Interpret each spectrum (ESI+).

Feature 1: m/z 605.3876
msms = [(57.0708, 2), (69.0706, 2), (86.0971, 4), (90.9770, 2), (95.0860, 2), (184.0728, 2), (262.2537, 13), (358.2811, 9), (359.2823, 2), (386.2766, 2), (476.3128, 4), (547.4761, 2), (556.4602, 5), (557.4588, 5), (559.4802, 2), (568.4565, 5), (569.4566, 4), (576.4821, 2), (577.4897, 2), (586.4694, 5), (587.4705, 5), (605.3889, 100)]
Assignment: Low-mass fragments fit 95.0860 C7H11+, 86.0971 C5H12N+, 69.0706 C5H9+. No formula scored well. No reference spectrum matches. Retention time: 55.7 min.

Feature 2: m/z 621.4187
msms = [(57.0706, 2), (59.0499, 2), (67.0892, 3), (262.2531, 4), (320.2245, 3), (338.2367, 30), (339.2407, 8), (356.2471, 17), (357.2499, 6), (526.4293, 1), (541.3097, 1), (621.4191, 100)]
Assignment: Ion formula probably C30H62NaO11+. Another ion of the same compound would help confirm this. Retention time: 55.7 min.

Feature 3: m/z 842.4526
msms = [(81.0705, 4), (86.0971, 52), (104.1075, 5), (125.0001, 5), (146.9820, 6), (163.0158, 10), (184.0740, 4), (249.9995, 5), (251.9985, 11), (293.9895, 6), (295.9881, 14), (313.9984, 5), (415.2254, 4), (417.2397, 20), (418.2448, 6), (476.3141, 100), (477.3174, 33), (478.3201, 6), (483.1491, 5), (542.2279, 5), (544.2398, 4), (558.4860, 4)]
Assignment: Low-mass fragments fit 104.1075 C5H14NO+, 86.0971 C5H12N+. No formula scored well. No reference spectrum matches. Retention time: 55.7 min.

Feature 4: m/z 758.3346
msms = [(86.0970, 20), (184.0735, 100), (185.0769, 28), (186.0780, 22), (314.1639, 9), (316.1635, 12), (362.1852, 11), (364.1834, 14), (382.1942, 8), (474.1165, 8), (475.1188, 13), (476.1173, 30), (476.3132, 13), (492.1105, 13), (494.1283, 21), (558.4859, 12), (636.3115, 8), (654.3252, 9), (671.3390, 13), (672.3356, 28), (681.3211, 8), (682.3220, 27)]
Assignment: Neutral losses: C3H2O3 to 672.3356. Low-mass fragments fit 86.0970 C5H12N+. No formula scored well. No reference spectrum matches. Retention time: 55.7 min.

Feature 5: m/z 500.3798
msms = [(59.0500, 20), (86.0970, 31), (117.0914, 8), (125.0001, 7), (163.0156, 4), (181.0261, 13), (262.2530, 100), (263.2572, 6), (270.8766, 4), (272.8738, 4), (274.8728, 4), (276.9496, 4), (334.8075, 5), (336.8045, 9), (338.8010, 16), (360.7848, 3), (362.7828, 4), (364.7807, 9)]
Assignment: Ion formula probably C24H54NO9+. Retention time: 55.7 min.
Annotated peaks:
- 59.0500: C3H7O+
- 117.0914: C6H13O2+
- 262.2530: C18H32N+

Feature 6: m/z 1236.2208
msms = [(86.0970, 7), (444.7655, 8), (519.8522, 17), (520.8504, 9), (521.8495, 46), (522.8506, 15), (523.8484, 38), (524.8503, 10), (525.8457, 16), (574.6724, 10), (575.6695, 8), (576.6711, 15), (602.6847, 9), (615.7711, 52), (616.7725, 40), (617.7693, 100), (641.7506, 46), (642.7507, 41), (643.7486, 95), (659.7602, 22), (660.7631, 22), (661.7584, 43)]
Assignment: Low-mass fragments fit 86.0970 C5H12N+. No formula scored well. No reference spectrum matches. Retention time: 55.8 min.

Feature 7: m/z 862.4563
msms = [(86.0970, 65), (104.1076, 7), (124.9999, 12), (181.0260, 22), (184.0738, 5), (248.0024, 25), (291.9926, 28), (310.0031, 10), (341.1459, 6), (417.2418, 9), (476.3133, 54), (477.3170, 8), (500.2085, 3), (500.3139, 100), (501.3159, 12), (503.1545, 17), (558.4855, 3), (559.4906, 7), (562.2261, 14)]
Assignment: Low-mass fragments fit 104.1076 C5H14NO+, 86.0970 C5H12N+. No formula scored well. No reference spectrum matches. Retention time: 55.8 min.

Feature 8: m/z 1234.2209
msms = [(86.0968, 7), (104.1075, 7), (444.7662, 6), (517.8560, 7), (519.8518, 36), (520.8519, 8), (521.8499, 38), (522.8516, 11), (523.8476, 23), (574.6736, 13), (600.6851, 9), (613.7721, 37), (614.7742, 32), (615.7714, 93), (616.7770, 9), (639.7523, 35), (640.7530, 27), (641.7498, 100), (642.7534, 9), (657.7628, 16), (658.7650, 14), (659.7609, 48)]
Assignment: Low-mass fragments fit 104.1075 C5H14NO+, 86.0968 C5H12N+. No formula scored well. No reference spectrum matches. Retention time: 55.8 min.

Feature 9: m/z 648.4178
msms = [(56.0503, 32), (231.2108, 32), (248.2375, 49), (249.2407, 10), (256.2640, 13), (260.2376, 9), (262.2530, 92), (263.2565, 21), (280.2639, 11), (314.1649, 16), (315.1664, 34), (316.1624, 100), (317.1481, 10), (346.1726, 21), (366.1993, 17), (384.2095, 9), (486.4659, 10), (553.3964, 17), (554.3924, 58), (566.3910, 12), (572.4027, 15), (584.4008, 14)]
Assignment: No formula scored well. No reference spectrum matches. Retention time: 55.9 min.

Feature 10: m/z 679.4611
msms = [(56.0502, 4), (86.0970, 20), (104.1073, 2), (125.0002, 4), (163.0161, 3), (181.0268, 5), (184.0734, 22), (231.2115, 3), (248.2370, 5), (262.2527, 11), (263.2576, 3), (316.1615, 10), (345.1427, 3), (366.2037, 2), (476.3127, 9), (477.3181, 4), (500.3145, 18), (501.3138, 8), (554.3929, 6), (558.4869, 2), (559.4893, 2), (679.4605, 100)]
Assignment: Low-mass fragments fit 104.1073 C5H14NO+, 86.0970 C5H12N+, 56.0502 C3H6N+. No formula scored well. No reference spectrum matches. Retention time: 55.9 min.

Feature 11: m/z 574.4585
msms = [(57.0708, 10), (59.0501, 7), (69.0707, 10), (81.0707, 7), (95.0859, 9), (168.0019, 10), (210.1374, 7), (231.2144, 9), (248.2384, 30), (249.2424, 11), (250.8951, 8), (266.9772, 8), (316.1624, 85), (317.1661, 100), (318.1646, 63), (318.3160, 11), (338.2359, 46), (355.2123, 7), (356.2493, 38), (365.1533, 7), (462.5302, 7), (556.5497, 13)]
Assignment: Ion formula probably C34H65KNO3+. Another ion of the same compound would help confirm this. Much of the strong signal is not assigned to this ion. Retention time: 56.0 min.

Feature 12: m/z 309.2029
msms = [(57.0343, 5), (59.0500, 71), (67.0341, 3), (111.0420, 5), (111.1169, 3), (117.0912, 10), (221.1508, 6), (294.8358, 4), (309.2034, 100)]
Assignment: Tentatively 2,2,4-Trimethyl-1,3-pentadienol diisobutyrate, CC(C)C(=O)OCC(C)(C)C(OC(=O)C(C)C)C(C)C or a related isomer (C16H30O4, [M+Na]+). Retention time: 56.0 min.
Possible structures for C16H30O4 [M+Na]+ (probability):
- 2,2,4-Trimethyl-1,3-pentadienol diisobutyrate, CC(C)C(=O)OCC(C)(C)C(OC(=O)C(C)C)C(C)C, p=30%
- none of these, p=70%
Annotated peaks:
- 57.0343: C3H5O+
- 59.0500: C3H7O+
- 111.0420: C4H8NaO2+ (C12H22O2 lost)
- 111.1169: C8H15+ (C8H15NaO4 lost)
- 117.0912: C6H13O2+ (C10H17NaO2 lost)
- 309.2034: precursor

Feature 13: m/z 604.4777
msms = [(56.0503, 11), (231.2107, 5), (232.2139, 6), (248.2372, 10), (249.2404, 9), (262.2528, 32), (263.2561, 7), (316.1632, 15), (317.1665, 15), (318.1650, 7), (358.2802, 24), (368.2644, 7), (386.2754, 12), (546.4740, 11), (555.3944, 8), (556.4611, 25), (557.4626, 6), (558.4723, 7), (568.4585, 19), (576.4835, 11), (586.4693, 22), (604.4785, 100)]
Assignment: Neutral losses: H2O to 586.4693, CO to 576.4835, 2 H2O to 568.4585. Low-mass fragments fit 56.0503 C3H6N+. No formula scored well. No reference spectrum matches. Retention time: 56.0 min.

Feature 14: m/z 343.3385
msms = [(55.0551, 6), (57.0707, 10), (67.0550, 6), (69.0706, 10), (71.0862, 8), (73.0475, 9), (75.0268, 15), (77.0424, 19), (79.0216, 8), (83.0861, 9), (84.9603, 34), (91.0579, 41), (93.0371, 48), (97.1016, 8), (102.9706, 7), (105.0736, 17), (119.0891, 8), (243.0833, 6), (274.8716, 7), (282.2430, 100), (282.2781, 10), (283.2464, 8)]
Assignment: Low-mass fragments fit 97.1016 C7H13+, 83.0861 C6H11+, 71.0862 C5H11+, 69.0706 C5H9+, 67.0550 C5H7+, 57.0707 C4H9+. No formula scored well. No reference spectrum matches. Retention time: 56.2 min.

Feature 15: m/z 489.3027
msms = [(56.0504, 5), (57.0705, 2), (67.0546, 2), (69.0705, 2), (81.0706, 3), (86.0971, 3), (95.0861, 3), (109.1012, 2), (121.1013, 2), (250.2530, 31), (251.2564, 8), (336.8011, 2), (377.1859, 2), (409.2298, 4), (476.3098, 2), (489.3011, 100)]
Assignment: Low-mass fragments fit 121.1013 C9H13+, 95.0861 C7H11+, 86.0971 C5H12N+, 81.0706 C6H9+, 67.0546 C5H7+, 57.0705 C4H9+. No formula scored well. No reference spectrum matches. Retention time: 56.2 min.

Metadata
Species: Bathymodiolus puteoserpentis
Acquired on: Q Exactive
Preparation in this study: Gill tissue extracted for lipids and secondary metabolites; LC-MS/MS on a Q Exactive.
Material: gill tissue
Title: Bathymodiolus comp
MassIVE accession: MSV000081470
